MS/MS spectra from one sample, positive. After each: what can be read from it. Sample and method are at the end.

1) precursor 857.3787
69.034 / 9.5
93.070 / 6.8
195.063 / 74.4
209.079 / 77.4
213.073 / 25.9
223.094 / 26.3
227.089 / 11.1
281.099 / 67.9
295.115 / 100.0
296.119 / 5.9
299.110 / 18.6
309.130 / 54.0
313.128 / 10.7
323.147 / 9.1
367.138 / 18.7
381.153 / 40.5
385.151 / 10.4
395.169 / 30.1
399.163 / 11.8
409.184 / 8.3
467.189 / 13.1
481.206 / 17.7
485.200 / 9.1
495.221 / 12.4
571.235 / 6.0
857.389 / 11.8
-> Low-mass fragments fit 93.070 C7H9+, 69.034 C4H5O+. No confident formula. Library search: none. Eluted at 271 s.

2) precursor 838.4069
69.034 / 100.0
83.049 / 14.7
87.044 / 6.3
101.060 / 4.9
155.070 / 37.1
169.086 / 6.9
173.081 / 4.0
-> C38H64NO19+; most likely C38H60O19 as [M+NH4]+. No structure assigned. Eluted at 262 s.
Possible structures for C38H60O19 [M+NH4]+ (probability): CCOC(=O)CC(C)OC(=O)CC(C)OC(=O)CC(C)OC(=O)CC(C)OC(=O)CC(C)OC(=O)CC(C)OC(=O)CC(C)OC(=O)CC(C)OC(=O)CC(C)O (in silico), p=15% | none of these, p=85%
Peak assignments: 69.034 C4H5O+ | 83.049 C5H7O+ | 87.044 C4H7O2+ | 101.060 C5H9O2+ | 155.070 C8H11O3+ | 169.086 C9H13O3+ | 173.081 C8H13O4+

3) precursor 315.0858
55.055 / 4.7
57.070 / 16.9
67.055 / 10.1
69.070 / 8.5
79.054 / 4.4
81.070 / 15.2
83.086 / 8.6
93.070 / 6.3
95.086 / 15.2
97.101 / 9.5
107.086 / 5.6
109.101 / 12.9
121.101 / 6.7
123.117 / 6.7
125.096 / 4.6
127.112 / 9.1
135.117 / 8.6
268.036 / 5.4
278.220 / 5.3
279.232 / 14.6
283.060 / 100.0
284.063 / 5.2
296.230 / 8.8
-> C17H15O6+; most likely C17H14O6 as [M+H]+. No structure assigned. Eluted at 247 s.
Peak assignments: 55.055 C4H7+ | 67.055 C5H7+ | 69.070 C5H9+ | 79.054 C6H7+ | 81.070 C6H9+ | 93.070 C7H9+ | 283.060 C16H11O5+

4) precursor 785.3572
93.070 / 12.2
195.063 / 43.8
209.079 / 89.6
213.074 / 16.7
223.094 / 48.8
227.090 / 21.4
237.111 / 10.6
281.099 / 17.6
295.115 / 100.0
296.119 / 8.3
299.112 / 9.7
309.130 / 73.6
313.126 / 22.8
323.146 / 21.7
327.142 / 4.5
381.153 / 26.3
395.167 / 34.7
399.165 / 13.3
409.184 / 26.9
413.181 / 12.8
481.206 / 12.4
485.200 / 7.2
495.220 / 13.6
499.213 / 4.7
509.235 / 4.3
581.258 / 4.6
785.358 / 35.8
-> C36H58NaO17+; most likely C36H58O17 as [M+Na]+. No structure assigned. Another ion of the same compound would help confirm this. Eluted at 271 s.
Peak assignments: 93.070 C7H9+ | 195.063 C8H12NaO4+ | 209.079 C9H14NaO4+ | 213.074 C8H14NaO5+ | 223.094 C10H16NaO4+ | 227.090 C9H16NaO5+ | 237.111 C11H18NaO4+ | 281.099 C12H18NaO6+ | 295.115 C13H20NaO6+ | 309.130 C14H22NaO6+ | 313.126 C13H22NaO7+ | 323.146 C15H24NaO6+ | 395.167 C18H28NaO8+ | 499.213 C22H36NaO11+ | 509.235 C24H38NaO10+ | 785.358 C36H58NaO17+ precursor

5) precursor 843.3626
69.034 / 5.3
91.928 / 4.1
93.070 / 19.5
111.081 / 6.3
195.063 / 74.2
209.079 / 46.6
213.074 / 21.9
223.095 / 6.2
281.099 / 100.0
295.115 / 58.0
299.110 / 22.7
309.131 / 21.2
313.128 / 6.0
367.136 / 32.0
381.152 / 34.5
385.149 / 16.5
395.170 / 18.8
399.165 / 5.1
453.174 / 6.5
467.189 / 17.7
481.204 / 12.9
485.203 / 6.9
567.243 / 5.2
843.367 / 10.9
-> Tentative composition C38H60NaO19+. Eluted at 263 s.
Peak assignments: 69.034 C4H5O+ | 93.070 C7H9+ | 111.081 C7H11O+ | 195.063 C8H12NaO4+ | 209.079 C9H14NaO4+ | 213.074 C8H14NaO5+ | 223.095 C10H16NaO4+ | 281.099 C12H18NaO6+ | 295.115 C13H20NaO6+ | 299.110 C12H20NaO7+ | 309.131 C14H22NaO6+ | 313.128 C15H21O7+ | 367.136 C16H24NaO8+ | 381.152 C17H26NaO8+ | 481.204 C22H34NaO10+ | 843.367 C38H60NaO19+ precursor

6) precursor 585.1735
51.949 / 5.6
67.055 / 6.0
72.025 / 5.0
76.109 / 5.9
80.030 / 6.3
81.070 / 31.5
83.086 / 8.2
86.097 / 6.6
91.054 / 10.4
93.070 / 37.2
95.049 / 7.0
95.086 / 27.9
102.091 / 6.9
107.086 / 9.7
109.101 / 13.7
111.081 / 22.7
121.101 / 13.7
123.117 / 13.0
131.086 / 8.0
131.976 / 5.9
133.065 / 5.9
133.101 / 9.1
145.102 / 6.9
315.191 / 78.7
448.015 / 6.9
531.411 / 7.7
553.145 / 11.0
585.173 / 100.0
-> Low-mass fragments fit 145.102 C11H13+, 133.101 C10H13+, 131.086 C10H11+, 123.117 C9H15+, 121.101 C9H13+, 109.101 C8H13+, 107.086 C8H11+, 95.086 C7H11+, 93.070 C7H9+, 91.054 C7H7+, 86.097 C5H12N+, 83.086 C6H11+, 81.070 C6H9+, 67.055 C5H7+. No confident formula. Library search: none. Eluted at 265 s.

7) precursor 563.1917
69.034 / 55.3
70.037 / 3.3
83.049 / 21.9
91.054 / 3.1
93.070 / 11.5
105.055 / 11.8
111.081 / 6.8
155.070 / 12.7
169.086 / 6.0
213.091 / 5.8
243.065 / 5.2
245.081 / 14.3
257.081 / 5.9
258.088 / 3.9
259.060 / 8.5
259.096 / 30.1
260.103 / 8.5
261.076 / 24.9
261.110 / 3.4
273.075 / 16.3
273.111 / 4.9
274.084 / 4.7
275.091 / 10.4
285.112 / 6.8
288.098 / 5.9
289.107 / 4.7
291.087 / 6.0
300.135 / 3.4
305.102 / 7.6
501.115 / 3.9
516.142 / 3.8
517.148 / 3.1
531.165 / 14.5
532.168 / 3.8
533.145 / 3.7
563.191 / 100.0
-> Mass differences fit CH4O to 531.165. Candidate ion formulas, none certain: C31H31O10+ (96% of fragment height). The first would be C31H30O10 as [M+H]+. If C31H31O10+: main product ions: 533.145 C29H25O10+, 531.165 C30H27O9+, 517.148 C29H25O9+, 305.102 C16H17O6+, 291.087 C15H15O6+, 289.107 C16H17O5+, 285.112 C17H17O4+, 275.091 C15H15O5+, 273.111 C16H17O4+, 273.075 C15H13O5+, 261.076 C14H13O5+, 259.096 C15H15O4+, 259.060 C14H11O5+, 257.081 C15H13O4+, 245.081 C14H13O4+, 243.065 C14H11O4+, 213.091 C14H13O2+, 169.086 C9H13O3+, 155.070 C8H11O3+, 111.081 C7H11O+, 105.055 C4H9O3+, 93.070 C7H9+, 91.054 C7H7+, 83.049 C5H7O+, 69.034 C4H5O+. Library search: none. Eluted at 264 s.

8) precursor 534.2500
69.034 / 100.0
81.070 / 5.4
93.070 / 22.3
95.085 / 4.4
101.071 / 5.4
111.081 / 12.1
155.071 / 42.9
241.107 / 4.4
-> C24H40NO12+; most likely C24H36O12 as [M+NH4]+. No structure assigned. Eluted at 240 s.
Possible structures for C24H36O12 [M+NH4]+ (probability): CC1CC(=O)OC(C)CC(=O)OC(C)CC(=O)OC(C)CC(=O)OC(C)CC(=O)OC(C)CC(=O)O1, p=41% | none of these, p=59%
Peak assignments: 69.034 C4H5O+ | 81.070 C6H9+ | 93.070 C7H9+ | 95.085 C7H11+ | 111.081 C7H11O+ | 155.071 C8H11O3+ | 241.107 C12H17O5+

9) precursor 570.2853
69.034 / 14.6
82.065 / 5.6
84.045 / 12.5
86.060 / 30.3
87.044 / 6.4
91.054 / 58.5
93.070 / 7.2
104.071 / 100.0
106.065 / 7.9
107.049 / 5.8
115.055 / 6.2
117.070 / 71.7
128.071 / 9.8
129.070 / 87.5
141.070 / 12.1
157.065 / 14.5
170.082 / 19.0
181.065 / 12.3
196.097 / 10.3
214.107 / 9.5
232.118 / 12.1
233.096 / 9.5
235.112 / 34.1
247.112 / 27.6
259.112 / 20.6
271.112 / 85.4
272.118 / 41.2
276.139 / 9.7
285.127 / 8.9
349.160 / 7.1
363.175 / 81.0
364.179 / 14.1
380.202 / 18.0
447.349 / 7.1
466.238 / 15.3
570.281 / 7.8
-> Low-mass fragments fit 170.082 C8H12NO3+, 141.070 C11H9+, 129.070 C10H9+, 117.070 C9H9+, 115.055 C9H7+, 107.049 C7H7O+, 106.065 C7H8N+, 104.071 C4H10NO2+, 93.070 C7H9+, 91.054 C7H7+, 87.044 C4H7O2+, 86.060 C4H8NO+, 84.045 C4H6NO+, 82.065 C5H8N+, 69.034 C4H5O+. Possible markers: 91.054 (benzyl or tropylium). Candidate ion formulas, none certain: C35H40NO6+ (97% of fragment height). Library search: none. Eluted at 225 s.

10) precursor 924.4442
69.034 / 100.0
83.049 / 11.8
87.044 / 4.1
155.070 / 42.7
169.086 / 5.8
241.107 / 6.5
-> Low-mass fragments fit 83.049 C5H7O+, 69.034 C4H5O+. No confident formula. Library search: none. Eluted at 272 s.

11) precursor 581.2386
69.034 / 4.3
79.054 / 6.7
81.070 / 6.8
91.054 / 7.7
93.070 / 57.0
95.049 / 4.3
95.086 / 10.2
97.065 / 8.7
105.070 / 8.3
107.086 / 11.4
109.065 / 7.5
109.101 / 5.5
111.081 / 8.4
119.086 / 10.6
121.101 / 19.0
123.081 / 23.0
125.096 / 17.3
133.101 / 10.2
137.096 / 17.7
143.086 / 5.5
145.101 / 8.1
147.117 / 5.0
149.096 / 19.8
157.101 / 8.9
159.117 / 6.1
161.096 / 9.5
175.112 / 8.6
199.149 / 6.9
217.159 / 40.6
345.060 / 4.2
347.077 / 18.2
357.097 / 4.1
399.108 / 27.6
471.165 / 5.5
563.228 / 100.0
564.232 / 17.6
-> Mass differences fit H2O to 563.228. Candidate ion formulas, none certain: C32H37O10+ (95% of fragment height); C33H33N4O6+ (95% of fragment height). If C32H37O10+: fragments: 563.228 C32H35O9+, 471.165 C25H27O9+, 399.108 C21H19O8+, 357.097 C19H17O7+, 347.077 C17H15O8+, 345.060 C17H13O8+, 217.159 C15H21O+, 199.149 C15H19+, 175.112 C12H15O+, 161.096 C11H13O+, 159.117 C12H15+, 157.101 C12H13+, 149.096 C10H13O+, 147.117 C11H15+, 145.101 C11H13+, 143.086 C11H11+, 137.096 C9H13O+, 133.101 C10H13+, 125.096 C8H13O+, 123.081 C8H11O+, 121.101 C9H13+, 119.086 C9H11+, 111.081 C7H11O+, 109.101 C8H13+, 109.065 C7H9O+, 107.086 C8H11+, 105.070 C8H9+, 97.065 C6H9O+, 95.086 C7H11+, 95.049 C6H7O+, 93.070 C7H9+, 91.054 C7H7+, 81.070 C6H9+, 79.054 C6H7+, 69.034 C4H5O+. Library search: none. Eluted at 243 s.

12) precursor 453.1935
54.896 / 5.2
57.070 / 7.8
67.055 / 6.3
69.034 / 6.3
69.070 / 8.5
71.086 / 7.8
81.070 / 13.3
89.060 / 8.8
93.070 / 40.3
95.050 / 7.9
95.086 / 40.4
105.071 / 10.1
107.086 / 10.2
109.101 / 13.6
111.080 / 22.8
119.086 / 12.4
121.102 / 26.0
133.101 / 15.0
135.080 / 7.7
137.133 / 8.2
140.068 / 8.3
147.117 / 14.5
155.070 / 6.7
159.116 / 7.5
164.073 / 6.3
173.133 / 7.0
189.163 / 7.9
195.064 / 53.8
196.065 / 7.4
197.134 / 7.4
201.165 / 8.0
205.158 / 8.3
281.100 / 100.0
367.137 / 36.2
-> Low-mass fragments fit 173.133 C13H17+, 159.116 C12H15+, 147.117 C11H15+, 137.133 C10H17+, 133.101 C10H13+, 121.102 C9H13+, 119.086 C9H11+, 109.101 C8H13+, 107.086 C8H11+, 105.071 C8H9+, 95.086 C7H11+, 95.050 C6H7O+, 93.070 C7H9+, 89.060 C4H9O2+, 81.070 C6H9+, 71.086 C5H11+, 69.070 C5H9+, 69.034 C4H5O+, 67.055 C5H7+, 57.070 C4H9+. No confident formula. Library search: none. Eluted at 231 s.

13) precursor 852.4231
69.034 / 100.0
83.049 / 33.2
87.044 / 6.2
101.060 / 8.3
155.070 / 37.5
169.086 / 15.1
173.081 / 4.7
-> Low-mass fragments fit 155.070 C8H11O3+, 87.044 C4H7O2+, 83.049 C5H7O+, 69.034 C4H5O+. No confident formula. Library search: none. Eluted at 270 s.

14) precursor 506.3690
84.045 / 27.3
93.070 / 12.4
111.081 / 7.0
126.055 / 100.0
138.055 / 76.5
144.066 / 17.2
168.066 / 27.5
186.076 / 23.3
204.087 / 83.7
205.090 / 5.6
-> Low-mass fragments fit 144.066 C6H10NO3+, 138.055 C7H8NO2+, 126.055 C6H8NO2+, 111.081 C7H11O+, 93.070 C7H9+, 84.045 C4H6NO+. Possible markers: 84.045 (glutamate or glutamine fragment). No confident formula. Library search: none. Eluted at 268 s.

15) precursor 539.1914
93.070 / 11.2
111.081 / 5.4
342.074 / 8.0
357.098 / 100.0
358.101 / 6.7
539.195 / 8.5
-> Candidate ion formulas, none certain: C29H31O10+ (94% of fragment height). The first would be C29H30O10 as [M+H]+. If C29H31O10+: main product ions: 357.098 C19H17O7+, 111.081 C7H11O+, 93.070 C7H9+. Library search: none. Eluted at 247 s.

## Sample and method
Source given for the study: environmental samples
MS platform: Q Exactive
Preparation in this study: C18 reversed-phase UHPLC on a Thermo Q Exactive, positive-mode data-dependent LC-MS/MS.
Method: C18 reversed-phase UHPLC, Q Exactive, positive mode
Dataset: EMP 500 Metabolomics
